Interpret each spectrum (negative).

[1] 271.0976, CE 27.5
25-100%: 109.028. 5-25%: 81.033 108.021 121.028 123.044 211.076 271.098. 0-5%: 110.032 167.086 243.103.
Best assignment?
Composition C16H15O4-; not identified further.

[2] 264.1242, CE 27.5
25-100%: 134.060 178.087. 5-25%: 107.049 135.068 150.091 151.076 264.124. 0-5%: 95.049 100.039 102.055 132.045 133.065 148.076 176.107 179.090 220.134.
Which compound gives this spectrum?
Ion C14H18NO4-, likely [M-H]- of C14H19NO4; structure open. Confidence 0.84.
Peak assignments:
- 151.076 C9H11O2-
- 176.107 C11H14NO- (loss of C3H4O3)
- 178.087 C10H12NO2- (loss of C4H6O2)
- 220.134 C13H18NO2- (loss of CO2)
- 264.124 C14H18NO4- (precursor)

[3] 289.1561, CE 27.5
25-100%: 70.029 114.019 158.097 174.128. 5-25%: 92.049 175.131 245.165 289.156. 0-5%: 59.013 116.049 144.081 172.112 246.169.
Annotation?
Tentative composition C16H21N2O3-. Confidence 0.61.
Peak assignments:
- 158.097 C11H12N-
- 172.112 C12H14N-
- 174.128 C12H16N-
- 245.165 C15H21N2O- (loss of CO2)
- 289.156 C16H21N2O3- (precursor)

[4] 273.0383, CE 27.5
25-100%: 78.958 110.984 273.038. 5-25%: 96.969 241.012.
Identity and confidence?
Composition C7H14O9P-; not identified further.

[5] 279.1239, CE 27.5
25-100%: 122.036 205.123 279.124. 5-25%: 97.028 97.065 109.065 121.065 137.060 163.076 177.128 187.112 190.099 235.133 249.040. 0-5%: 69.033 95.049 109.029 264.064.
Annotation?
Precursor loses CO2 to 235.133, C2H2O3 to 205.123. Low-mass fragments fit 122.036 C5H4N3O-. No confident formula. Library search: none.

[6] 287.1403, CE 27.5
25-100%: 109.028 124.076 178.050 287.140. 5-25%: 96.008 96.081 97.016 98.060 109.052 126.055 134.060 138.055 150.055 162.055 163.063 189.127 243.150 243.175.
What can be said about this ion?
Ion C16H19N2O3-, likely [M-H]- of C16H20N2O3; structure open.

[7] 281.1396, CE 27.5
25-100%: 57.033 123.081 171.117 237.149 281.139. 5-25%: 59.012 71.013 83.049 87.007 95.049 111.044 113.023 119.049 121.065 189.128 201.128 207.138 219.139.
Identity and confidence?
Precursor loses CO2 to 237.149, C2H2O3 to 207.138. No confident formula. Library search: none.

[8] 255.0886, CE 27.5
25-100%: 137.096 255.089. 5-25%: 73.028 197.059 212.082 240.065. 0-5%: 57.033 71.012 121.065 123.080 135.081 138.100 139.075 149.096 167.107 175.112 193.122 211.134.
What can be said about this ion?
Precursor loses HNCO to 212.082. Tentative formulas, best first: C13H11N4O2- (70% of fragment height). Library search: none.

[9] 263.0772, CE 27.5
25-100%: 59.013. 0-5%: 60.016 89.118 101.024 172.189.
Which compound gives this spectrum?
Ion C10H15O8-, likely [M-H]- of C10H16O8; structure open.

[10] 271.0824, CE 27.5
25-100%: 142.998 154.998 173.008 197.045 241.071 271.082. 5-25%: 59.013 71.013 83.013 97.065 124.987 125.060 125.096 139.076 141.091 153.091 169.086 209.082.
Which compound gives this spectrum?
Precursor loses CH2O to 241.071. No confident formula. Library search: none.

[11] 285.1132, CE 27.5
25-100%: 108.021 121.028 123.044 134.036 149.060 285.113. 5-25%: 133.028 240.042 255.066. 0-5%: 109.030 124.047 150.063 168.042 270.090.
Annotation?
Ion C17H17O4-, likely [M-H]- of C17H18O4; structure open.

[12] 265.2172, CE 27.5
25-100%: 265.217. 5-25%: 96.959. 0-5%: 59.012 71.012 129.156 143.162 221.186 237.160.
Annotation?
Tentative composition C17H29O2-.

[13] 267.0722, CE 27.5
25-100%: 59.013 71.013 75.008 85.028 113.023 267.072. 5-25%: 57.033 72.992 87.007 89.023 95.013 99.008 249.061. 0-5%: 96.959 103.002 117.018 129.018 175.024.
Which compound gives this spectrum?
Tentative composition C9H15O9-. This spectrum alone may not be enough to confirm it.

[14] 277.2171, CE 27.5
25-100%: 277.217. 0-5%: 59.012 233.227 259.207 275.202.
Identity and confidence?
Ion C18H29O2-, likely [M-H]- of C18H30O2; structure open. Confidence 0.97.
Peak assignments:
- 233.227 C17H29- (loss of CO2)
- 259.207 C18H27O- (loss of H2O)
- 277.217 C18H29O2- (precursor)

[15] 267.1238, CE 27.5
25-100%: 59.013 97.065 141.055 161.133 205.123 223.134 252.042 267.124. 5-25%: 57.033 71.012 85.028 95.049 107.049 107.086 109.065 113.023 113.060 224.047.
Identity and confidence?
Ion C14H19O5-, likely [M-H]- of C14H20O5; structure open.

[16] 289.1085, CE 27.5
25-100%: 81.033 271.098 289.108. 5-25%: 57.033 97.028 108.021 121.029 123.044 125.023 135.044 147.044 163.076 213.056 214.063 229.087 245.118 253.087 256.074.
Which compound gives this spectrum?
Precursor loses H2O to 271.098, 2 H2O to 253.087, CO2 to 245.118, C2H4O2 to 229.087. Low-mass fragments fit 108.021 C4H2N3O-. No confident formula. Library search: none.

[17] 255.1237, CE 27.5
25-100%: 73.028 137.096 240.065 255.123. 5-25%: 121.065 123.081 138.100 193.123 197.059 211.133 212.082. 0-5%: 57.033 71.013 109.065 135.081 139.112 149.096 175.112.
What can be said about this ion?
Ion C13H19O5-, likely [M-H]- of C13H20O5; structure open. Confidence 0.84.
Peak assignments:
- 137.096 C9H13O-
- 193.123 C12H17O2- (loss of CH2O3)
- 211.133 C12H19O3- (loss of CO2)
- 255.123 C13H19O5- (precursor)

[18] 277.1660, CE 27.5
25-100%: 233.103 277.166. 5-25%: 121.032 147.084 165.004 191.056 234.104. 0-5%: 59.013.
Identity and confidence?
Tentative formulas, best first: C13H25O6- (41% of fragment height). If right, neutral C13H26O6, [M-H]-. If C13H25O6-: fragments: 233.103 C10H17O6-, 191.056 C7H11O6-. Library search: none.

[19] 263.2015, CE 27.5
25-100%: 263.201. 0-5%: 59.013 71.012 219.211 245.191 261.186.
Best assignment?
Composition C17H27O2-; not identified further.

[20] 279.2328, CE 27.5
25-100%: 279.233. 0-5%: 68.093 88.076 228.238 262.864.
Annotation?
Composition C18H31O2-; not identified further.

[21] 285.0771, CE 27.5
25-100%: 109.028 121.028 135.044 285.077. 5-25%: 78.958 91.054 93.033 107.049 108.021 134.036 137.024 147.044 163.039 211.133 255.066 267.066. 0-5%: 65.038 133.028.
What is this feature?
Composition C16H13O5-; not identified further.

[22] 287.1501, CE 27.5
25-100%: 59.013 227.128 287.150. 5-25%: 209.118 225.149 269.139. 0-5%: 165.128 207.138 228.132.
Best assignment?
Composition C14H23O6-; not identified further.

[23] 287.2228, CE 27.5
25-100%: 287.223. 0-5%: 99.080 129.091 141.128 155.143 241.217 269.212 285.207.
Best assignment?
Precursor loses H2O to 269.212, CH2O2 to 241.217. No confident formula. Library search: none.

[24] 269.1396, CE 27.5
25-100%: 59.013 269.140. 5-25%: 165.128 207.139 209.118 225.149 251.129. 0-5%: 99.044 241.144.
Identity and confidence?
Precursor loses H2O to 251.129, C2H4O2 to 209.118. No confident formula. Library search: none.

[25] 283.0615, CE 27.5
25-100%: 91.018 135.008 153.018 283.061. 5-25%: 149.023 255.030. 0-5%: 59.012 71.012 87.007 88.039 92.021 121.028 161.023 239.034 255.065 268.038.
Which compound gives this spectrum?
Precursor loses C2H4 to 255.030. No confident formula. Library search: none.

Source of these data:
Source given for the study: Sesbania cannabina
Mass spectrometer: Q Exactive
Title: Reference metabolome of Sesbania cannabina, several tissues, redundant spectra removed
